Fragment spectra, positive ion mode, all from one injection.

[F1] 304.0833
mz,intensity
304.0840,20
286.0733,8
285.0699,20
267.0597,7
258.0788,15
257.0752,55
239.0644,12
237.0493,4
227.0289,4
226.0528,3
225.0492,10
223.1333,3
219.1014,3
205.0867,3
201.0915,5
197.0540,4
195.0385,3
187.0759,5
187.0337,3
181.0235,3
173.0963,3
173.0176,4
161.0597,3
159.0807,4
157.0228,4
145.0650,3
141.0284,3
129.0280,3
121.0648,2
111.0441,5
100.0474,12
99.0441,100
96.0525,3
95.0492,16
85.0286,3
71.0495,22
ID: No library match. Formula: undetermined. Fragments with one fitting formula: 111.0441 C6H7O2+, 99.0441 C5H7O2+, 95.0492 C6H7O+, 71.0495 C4H7O+. tR 297 s.

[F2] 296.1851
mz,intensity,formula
296.1854,46,C16H26NO4+ (precursor)
264.1592,11,C15H22NO3+ (CH4O lost)
250.9391,10,
237.0762,4,
236.1651,3,
232.9283,13,
222.0606,4,
178.0695,5,
177.0658,15,
169.0731,29,C8H11NO3+•
166.1229,30,C10H16NO+
160.0976,4,C7H14NO3+
154.1232,16,C9H16NO+
147.0273,4,
146.0234,29,
141.0784,19,
138.1279,3,
137.0964,12,C9H13O+
127.0629,100,
126.0913,3,
126.0678,48,
126.0552,33,
120.0448,3,
111.1171,5,C8H15+
111.0804,3,
110.0603,4,
109.1013,76,C8H13+
109.0648,62,C7H9O+
98.0600,8,
95.0857,5,C7H11+
82.0653,27,
81.0702,4,
69.0702,26,C5H9+
67.0546,11,C5H7+
57.0577,3,
55.0548,3,
ID: Ion formula probably C16H26NO4+. The call may need more than this one scan. Confidence 0.61. tR 298 s.

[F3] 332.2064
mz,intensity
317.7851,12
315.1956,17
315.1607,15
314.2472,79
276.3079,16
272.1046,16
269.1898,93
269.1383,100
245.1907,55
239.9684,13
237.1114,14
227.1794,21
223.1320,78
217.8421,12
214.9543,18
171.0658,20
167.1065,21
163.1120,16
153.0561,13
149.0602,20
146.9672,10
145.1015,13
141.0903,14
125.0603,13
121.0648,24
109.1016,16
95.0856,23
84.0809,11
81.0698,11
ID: Ion formula probably C16H30NO6+. tR 298 s.

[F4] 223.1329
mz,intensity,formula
223.1332,100,C13H19O3+ (precursor)
200.9723,1,
199.9971,1,
194.0937,3,C11H14O3+•
176.9804,1,
165.1232,1,
164.1197,13,C11H16O+•
163.1117,2,C11H15O+ (C2H4O2 lost)
155.9749,1,
150.0993,1,
149.0962,11,C10H13O+ (C3H6O2 lost)
140.0793,1,
139.0754,18,C8H11O2+ (C5H8O lost)
135.0806,1,
121.1012,1,
119.0490,1,
79.0214,1,
62.0189,1,
ID: Ion formula probably C13H19O3+. Confidence 0.74. tR 301 s.

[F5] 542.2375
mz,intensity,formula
542.2386,100,C29H36NO9+ (precursor)
387.7369,2,
318.1116,3,C20H16NO3+
283.1333,3,C18H19O3+
265.1220,9,C18H17O2+
257.1542,2,
239.1440,4,C17H19O+
236.1503,3,C10H22NO5+
203.1433,12,C14H19O+
203.0545,3,
202.1365,3,
202.0500,70,C11H8NO3+
190.0498,2,
188.8500,2,
185.1325,4,C14H17+
177.9986,2,
161.0963,9,C11H13O+
160.0393,4,C9H6NO2+
159.1173,2,
149.0591,2,
148.0393,75,C8H6NO2+
145.1015,2,
133.1010,4,C10H13+
123.0803,2,
122.0601,12,C7H8NO+
119.0860,3,
107.0854,3,C8H11+
106.0286,19,C6H4NO+
85.9372,2,
ID: [M+H]+ of C29H35NO9; a weak lead is 11-deacetyl pyripyropene A, CC(=O)OC1CCC2(C)C(CC(OC(C)=O)C3(C)Oc4cc(-c5cccnc5)oc(=O)c4C(O)C23)C1(C)CO or something close to it. Likely class: Steroids and steroid derivatives. Confidence 0.52. tR 304 s.
Possible structures for C29H35NO9 [M+H]+ (probability): 0.27 7-deacetylpyripyropene A, CC(=O)OCC1(C)C(OC(C)=O)CCC2(C)C1CC(O)C1(C)Oc3cc(-c4cccnc4)oc(=O)c3C(O)C21 | 0.15 1-deacetylpyripyropene A, CC(=O)OCC1(C)C(O)CCC2(C)C1CC(OC(C)=O)C1(C)Oc3cc(-c4cccnc4)oc(=O)c3C(O)C21 | 0.05 11-deacetyl pyripyropene A, CC(=O)OC1CCC2(C)C(CC(OC(C)=O)C3(C)Oc4cc(-c5cccnc5)oc(=O)c4C(O)C23)C1(C)CO | 0.53 not listed

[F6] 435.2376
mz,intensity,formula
249.1483,7,C15H21O3+
207.1015,3,
203.1431,14,C14H19O+
198.0847,6,
197.0809,100,C10H13O4+
189.1274,5,C13H17O+
185.1325,6,C14H17+
171.1170,3,
169.0861,8,C9H13O3+
161.1325,5,C12H17+
161.0962,3,
159.1169,6,C12H15+
155.0703,57,C8H11O3+
153.0547,5,C8H9O3+
151.1117,3,
149.0962,8,C10H13O+
147.1168,4,
145.1013,3,
141.0910,5,C8H13O2+
137.0961,6,C9H13O+
133.1012,11,C10H13+
127.0753,46,C7H11O2+
125.0597,3,
123.0805,4,C8H11O+
121.1012,13,C9H13+
119.0855,7,C9H11+
109.1012,3,
109.0648,9,C7H9O+
107.0855,3,
105.0699,3,
99.0804,4,
97.0648,9,C6H9O+
95.0855,13,C7H11+
93.0699,5,C7H9+
85.0649,19,C5H9O+
55.0547,4,
ID: [M+H]+ of C24H34O7; probably Verrucosidinol, COc1c(C)c(C(C)(O)C(O)C(C)=CC(C)=CC2(C)OC(C)C3(C)OC23)oc(=O)c1C or a near isomer. Likely class: Pyrans. Confidence 0.74. tR 304 s.
Possible structures for C24H34O7 [M+H]+ (probability): 0.30 Penicyrone B, COc1c(C)c(C(C)(O)C=C(C)C(O)C(C)=CC2(C)OC(C)C3(C)OC23)oc(=O)c1C | 0.10 Verrucosidinol, COc1c(C)c(C(C)(O)C(O)C(C)=CC(C)=CC2(C)OC(C)C3(C)OC23)oc(=O)c1C | 0.07 Methyl norpenicyrone, COc1cc(=O)oc(C(C)(O)C=C(C)C(OC)C(C)=CC2(C)OC(C)C3(C)OC23)c1C | 0.04 COc1c(C)c(C(C)=CC(C)=CC(C)(O)C(O)C2(C)OC(C)C3(C)OC32)oc(=O)c1C (in silico) | 0.49 not listed

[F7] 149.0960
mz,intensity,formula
149.0962,73,C10H13O+ (precursor)
144.9832,3,
140.9518,3,
133.0772,3,
132.0531,2,
132.0040,7,
131.0861,10,C10H11+ (H2O lost)
131.0492,30,
130.9666,16,
126.9728,8,
125.9609,13,
123.0804,14,C8H11O+ (C2H2 lost)
122.1053,9,
122.0192,39,
121.9664,2,
121.1012,100,C9H13+ (CO lost)
121.0646,3,
119.0852,12,C9H11+ (CH2O lost)
116.9668,9,
113.9644,2,
107.9506,12,
107.0861,10,C8H11+ (C2H2O lost)
105.9636,7,
105.0699,49,C8H9+ (C2H4O lost)
105.0342,8,C7H5O+ (C3H8 lost)
103.0549,12,C8H7+ (C2H6O lost)
99.0034,15,
94.0733,2,
93.0700,51,C7H9+ (C3H4O lost)
91.0541,15,C7H7+ (C3H6O lost)
90.9477,3,
89.9403,10,
79.0545,12,C6H7+ (C4H6O lost)
67.9356,4,
ID: Ion C10H13O+, likely [M+H]+ of C10H12O; structure open. Confidence 0.71. tR 305 s.
Possible structures for C10H12O [M+H]+ (probability): 0.06 Mesitaldehyde, Cc1cc(C)c(C=O)c(C)c1 | 0.04 2,4,5-trimethylbenzaldehyde, Cc1cc(C)c(C=O)cc1C | 0.90 not listed

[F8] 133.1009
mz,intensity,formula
133.1012,100,C10H13+ (precursor)
131.0857,7,
123.0229,2,
122.0193,19,
105.0699,63,C8H9+ (C2H4 lost)
99.0031,9,
98.0180,2,
98.0074,6,
97.0079,2,
93.0700,4,C7H9+ (C3H4 lost)
92.9495,2,
91.0543,12,C7H7+ (C3H6 lost)
90.0007,1,
89.0020,11,
79.0543,1,
72.9375,1,
55.0547,2,
ID: The ion is C10H13+. A better scan would help confirm this. Confidence 0.94. tR 305 s.

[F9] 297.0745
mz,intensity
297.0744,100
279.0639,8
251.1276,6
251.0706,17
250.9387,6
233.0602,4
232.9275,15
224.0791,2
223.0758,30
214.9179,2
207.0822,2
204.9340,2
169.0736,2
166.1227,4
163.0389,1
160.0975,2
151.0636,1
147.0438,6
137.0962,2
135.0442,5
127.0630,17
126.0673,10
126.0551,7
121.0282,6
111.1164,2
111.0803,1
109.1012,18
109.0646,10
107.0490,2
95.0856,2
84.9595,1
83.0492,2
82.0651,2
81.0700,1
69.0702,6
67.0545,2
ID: Ion formula probably C17H13O5+. A better scan would help confirm this. tR 308 s.

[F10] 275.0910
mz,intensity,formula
275.0911,39,C15H15O5+ (precursor)
247.0963,19,C14H15O4+ (CO lost)
233.0811,21,C13H13O4+ (C2H2O lost)
231.0654,12,C13H11O4+ (C2H4O lost)
229.9949,5,
216.0747,13,
215.0704,100,C13H11O3+ (C2H4O2 lost)
211.9844,10,
210.9525,4,
206.9796,5,
205.0859,7,C12H13O3+ (C3H2O2 lost)
188.9680,5,
188.0797,4,
187.0754,50,C12H11O2+ (C3H4O3 lost)
159.0808,3,
117.9975,10,
99.9870,18,
ID: Ion formula probably C15H15O5+. Confidence 0.67. tR 309 s.

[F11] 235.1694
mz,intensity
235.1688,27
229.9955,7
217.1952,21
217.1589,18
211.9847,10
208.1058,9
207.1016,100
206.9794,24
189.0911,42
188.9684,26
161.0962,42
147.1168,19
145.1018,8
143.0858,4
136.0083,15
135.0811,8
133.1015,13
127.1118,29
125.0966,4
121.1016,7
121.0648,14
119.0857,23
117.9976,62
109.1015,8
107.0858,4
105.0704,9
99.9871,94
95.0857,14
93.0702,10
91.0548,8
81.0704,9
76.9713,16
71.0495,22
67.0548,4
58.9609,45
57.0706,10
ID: Ion formula probably C15H23O2+. Some main peaks are unassigned, so the spectrum may be mixed. tR 311 s.

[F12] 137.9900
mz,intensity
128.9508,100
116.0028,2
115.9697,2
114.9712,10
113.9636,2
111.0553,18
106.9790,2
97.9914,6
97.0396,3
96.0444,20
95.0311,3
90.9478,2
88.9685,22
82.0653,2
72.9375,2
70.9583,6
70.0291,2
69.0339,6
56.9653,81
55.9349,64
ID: Likely inorganic or metal-containing ion. Confidence 0.80. tR 313 s.

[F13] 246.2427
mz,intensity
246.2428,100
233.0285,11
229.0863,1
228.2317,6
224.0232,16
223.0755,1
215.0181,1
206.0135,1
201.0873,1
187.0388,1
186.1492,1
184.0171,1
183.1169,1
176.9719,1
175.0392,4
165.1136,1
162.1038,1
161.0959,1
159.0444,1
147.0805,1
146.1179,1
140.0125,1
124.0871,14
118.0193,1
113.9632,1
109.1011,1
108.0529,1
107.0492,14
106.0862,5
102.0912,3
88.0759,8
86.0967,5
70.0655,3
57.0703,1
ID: Ion formula probably C14H32NO2+. tR 315 s.

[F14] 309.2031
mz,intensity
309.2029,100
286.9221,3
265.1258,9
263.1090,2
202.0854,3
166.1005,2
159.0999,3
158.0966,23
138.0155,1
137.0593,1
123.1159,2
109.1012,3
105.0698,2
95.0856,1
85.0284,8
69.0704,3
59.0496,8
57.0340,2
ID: Ion formula probably C16H30NaO4+. The call may need more than this one scan. tR 316 s.

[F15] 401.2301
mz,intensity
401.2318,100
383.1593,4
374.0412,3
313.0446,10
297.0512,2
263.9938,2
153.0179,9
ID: Ion formula probably C22H34NaO5+. tR 318 s.

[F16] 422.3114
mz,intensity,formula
369.2646,12,C21H37O5+ (2 H2O + NH3 lost)
351.2528,20,C21H35O4+ (H9NO3 lost)
281.0220,4,
277.2152,18,C18H29O2+
270.1792,3,
269.1746,39,
230.1472,9,
229.1435,100,C12H21O4+
227.1287,7,C12H19O4+
225.0659,18,
195.1380,7,C12H19O2+
179.1431,6,C12H19O+
177.1271,13,C12H17O+
173.1174,29,C9H17O3+
159.1169,10,C12H15+
155.1069,11,C9H15O2+
149.1326,16,C11H17+
135.1166,3,
133.1012,7,C10H13+
125.0963,3,
121.1012,7,C9H13+
119.0855,7,C9H11+
111.0806,6,C7H11O+
109.1012,31,C8H13+
107.0856,3,
105.0700,3,
99.0804,6,C6H11O+
97.0648,3,
95.0858,9,C7H11+
93.0700,13,C7H9+
83.0857,7,C6H11+
81.0700,16,C6H9+
79.0544,4,
71.0858,3,
69.0703,3,
67.0545,18,C5H7+
ID: Probably MG 18:1;O3, C21H40O7, as [M+NH4]+. Confidence 0.73. tR 319 s.

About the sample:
MS platform: Q-Exactive plus
Run type: standard
Material: NIH standard mixture
Dose: concentration level 1
Method: MS1 resolution 35K, TOP4
Dataset: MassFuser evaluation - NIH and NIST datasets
